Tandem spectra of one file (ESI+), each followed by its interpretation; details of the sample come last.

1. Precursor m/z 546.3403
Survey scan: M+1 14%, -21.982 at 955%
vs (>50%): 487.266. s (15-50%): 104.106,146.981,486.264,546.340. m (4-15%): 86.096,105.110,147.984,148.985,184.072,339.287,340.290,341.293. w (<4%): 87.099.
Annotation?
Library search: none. No formula scored well. Neutral losses: C3H9N to 487.266. Fragments with one fitting formula: 104.106 C5H14NO+, 86.096 C5H12N+. Elutes at 3.6 min. Energy setting: 27.

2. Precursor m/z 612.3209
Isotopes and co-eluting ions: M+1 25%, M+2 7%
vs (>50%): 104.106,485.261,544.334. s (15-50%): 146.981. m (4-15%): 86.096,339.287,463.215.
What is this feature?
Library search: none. No formula scored well. Fragments with one fitting formula: 104.106 C5H14NO+, 86.096 C5H12N+. Elutes at 3.6 min. Energy setting: 27.

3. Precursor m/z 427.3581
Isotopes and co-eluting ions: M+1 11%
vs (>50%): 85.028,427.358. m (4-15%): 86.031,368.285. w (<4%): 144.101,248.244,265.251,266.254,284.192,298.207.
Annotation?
Best ion formula, uncertain: C25H48NO4+. The selected precursor is its M+1 isotope peak. (p = 0.85). Elutes at 3.6 min. Energy setting: 27.

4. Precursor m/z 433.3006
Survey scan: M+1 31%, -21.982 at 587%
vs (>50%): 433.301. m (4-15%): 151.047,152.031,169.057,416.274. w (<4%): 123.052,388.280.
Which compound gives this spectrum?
Likely the lipid FA 18:1 amide of glutamine (C23H42N2O4, [M+Na]+). (p = 0.75). Elutes at 3.6 min. Energy setting: 27.
Annotated peaks: m/z 433.301 precursor; m/z 416.274 C23H39NNaO4+ (NH3 lost); m/z 388.280 C22H39NNaO3+ (CH3NO lost); m/z 169.057 C5H10N2NaO3+; m/z 152.031 C5H7NNaO3+; m/z 151.047 C5H8N2NaO2+; m/z 123.052 C4H8N2NaO+

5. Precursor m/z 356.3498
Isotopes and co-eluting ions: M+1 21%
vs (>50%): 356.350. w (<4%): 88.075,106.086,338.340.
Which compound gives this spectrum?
Tentatively n-oleyldiethanolamine, CCCCCCCCC=CCCCCCCCCN(CCO)CCO or a related isomer (C22H45NO2, [M+H]+). (p = 0.57). Elutes at 3.6 min. Energy setting: 27.
Annotated peaks: m/z 356.350 precursor; m/z 338.340 C22H44NO+ (H2O lost); m/z 106.086 C4H12NO2+; m/z 88.075 C4H10NO+
Ranked candidates: 57% n-oleyldiethanolamine, CCCCCCCCC=CCCCCCCCCN(CCO)CCO as [M+H]+; 8% 16-cyclohexylhexadecanoic acid, O=C(O)CCCCCCCCCCCCCCCC1CCCCC1 as [M+NH4]+; 35% none of these

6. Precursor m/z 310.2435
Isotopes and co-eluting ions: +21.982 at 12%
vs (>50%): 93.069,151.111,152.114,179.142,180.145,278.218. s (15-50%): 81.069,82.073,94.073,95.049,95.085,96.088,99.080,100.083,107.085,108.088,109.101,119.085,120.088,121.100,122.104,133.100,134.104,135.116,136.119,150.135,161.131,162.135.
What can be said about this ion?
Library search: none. No formula scored well. Fragments with one fitting formula: 109.101 C8H13+, 107.085 C8H11+, 95.085 C7H11+, 93.069 C7H9+, 81.069 C6H9+. Elutes at 3.6 min. Energy setting: 27.

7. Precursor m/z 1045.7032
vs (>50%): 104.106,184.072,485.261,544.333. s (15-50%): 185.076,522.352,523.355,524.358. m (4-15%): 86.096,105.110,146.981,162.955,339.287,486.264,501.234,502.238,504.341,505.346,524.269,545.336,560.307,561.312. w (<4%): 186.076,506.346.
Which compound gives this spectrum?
Best ion formula, uncertain: C52H105N2O14P2+. The selected precursor is its M+2 isotope peak. (p = 0.71) The spectrum may be mixed. Elutes at 3.6 min. Energy setting: 27.

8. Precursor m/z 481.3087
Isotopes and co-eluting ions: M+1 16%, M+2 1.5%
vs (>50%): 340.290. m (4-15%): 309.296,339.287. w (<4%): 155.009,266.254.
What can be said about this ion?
Best ion formula, uncertain: C23H47NO7P+. The selected precursor is its M+1 isotope peak. Elutes at 3.7 min. Energy setting: 27.

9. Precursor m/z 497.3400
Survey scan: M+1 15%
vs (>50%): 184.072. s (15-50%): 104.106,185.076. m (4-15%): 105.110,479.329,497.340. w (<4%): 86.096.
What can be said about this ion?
Best ion formula, uncertain: C24H51NO7P+. Class: Glycerophospholipids. The selected precursor is its M+1 isotope peak. (p = 0.87). Elutes at 3.7 min. Energy setting: 27.

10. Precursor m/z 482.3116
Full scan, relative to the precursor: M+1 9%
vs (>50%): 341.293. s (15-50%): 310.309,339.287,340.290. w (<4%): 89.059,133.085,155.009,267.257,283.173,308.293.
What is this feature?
Tentatively the lipid LPE 18:1 (C23H46NO7P, [M+H]+). The selected precursor is its M+2 isotope peak. (p = 0.54). Elutes at 3.7 min. Energy setting: 27.

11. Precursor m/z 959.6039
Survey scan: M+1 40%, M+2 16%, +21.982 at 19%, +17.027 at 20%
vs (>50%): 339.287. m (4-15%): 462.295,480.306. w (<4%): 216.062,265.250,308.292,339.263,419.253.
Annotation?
Best ion formula, uncertain: C46H93N2O14P2+. Class: Glycerophospholipids. (p = 0.77). Elutes at 3.7 min. Energy setting: 27.
Annotated peaks: m/z 339.287 C21H39O3+

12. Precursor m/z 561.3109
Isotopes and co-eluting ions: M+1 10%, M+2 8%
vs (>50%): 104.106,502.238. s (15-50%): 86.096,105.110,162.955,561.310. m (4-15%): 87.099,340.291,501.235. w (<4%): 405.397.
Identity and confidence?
Tentatively the lipid LPC 18:1 (C26H52NO7P, [M+K]+). The selected precursor is its M+1 isotope peak. (p = 0.56). Elutes at 3.7 min. Energy setting: 27.

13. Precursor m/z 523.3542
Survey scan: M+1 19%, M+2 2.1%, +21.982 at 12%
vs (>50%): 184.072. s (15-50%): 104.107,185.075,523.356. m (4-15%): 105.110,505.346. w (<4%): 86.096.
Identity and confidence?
Best ion formula, uncertain: C26H53NO7P+. The selected precursor is its M+1 isotope peak. (p = 0.82). Elutes at 3.7 min. Energy setting: 27.

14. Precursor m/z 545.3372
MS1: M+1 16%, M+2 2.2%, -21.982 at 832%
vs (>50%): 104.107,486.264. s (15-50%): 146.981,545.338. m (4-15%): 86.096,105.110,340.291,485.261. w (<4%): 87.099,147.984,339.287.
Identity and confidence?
Composition C26H52NNaO7P+; not identified further. The selected precursor is its M+1 isotope peak. Elutes at 3.7 min. Energy setting: 27.

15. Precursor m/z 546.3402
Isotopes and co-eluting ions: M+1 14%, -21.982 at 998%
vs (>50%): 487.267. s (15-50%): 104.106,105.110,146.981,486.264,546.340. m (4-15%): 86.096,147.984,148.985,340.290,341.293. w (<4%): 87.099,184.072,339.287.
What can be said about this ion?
Likely the lipid LPC 18:1 (C26H52NO7P, [M+Na]+). The selected precursor is its M+2 isotope peak. (p = 0.70). Elutes at 3.7 min. Energy setting: 27.

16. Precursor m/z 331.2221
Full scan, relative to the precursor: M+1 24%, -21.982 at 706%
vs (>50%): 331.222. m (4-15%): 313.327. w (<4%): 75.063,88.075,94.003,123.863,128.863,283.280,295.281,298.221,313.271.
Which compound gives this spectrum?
Best ion formula, uncertain: C19H32NaO3+. Another ion of the same compound would help confirm this. Elutes at 3.7 min. Energy setting: 27.

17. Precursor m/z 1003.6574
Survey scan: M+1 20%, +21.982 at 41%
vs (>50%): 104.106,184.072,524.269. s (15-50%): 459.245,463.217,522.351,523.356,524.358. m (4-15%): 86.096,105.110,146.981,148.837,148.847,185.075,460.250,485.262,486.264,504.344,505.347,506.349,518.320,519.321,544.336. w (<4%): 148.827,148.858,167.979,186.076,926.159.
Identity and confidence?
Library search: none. No formula scored well. Fragments with one fitting formula: 104.106 C5H14NO+, 86.096 C5H12N+. Elutes at 3.7 min. Energy setting: 27.

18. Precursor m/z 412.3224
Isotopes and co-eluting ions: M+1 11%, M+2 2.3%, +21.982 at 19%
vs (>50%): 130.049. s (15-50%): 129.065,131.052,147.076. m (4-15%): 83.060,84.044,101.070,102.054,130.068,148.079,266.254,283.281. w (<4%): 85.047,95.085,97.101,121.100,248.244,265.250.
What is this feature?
Best ion formula, uncertain: C23H43N2O4+. The selected precursor is its M+1 isotope peak. (p = 0.71). Elutes at 3.7 min. Energy setting: 27.

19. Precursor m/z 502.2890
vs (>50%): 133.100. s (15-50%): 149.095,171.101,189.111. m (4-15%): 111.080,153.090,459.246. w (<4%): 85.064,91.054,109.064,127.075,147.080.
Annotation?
Ion C23H46NNaO7P+, likely [M+Na]+ of C23H46NO7P; structure open. Class: Glycerophospholipids. This scan alone may not settle the call. (p = 0.92) The spectrum may be mixed. Elutes at 3.7 min. Energy setting: 27.
Annotated peaks: m/z 459.246 C21H41NaO7P+ (C2H5N lost); m/z 189.111 C9H17O4+; m/z 171.101 C9H15O3+; m/z 153.090 C9H13O2+; m/z 149.095 C10H13O+; m/z 133.100 C10H13+; m/z 111.080 C7H11O+

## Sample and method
Species: Helicoverpa armigera
MS platform: Thermo Fusion Tribrid Orbitrap
This injection: treatment: artificial diet (control); method: positive mode; time: mid response (12-24 h); medium: artificial diet; material: whole larvae; chromatography: Reversed phase; ACQUITY UPLC HSS T3 (100 x 2.1mm,1.8um)
Data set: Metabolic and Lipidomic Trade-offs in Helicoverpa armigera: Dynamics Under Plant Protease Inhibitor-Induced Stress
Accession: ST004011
